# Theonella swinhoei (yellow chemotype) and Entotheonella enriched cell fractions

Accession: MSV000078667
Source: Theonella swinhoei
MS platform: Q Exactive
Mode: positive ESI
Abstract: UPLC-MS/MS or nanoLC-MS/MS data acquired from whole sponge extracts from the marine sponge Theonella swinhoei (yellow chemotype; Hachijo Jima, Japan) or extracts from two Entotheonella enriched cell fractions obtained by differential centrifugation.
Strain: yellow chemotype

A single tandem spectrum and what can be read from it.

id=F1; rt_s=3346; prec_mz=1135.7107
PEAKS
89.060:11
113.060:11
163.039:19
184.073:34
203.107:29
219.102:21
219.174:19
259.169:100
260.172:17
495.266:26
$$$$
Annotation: By mass alone: 89.060 C4H9O2+. Formula: undetermined. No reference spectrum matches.
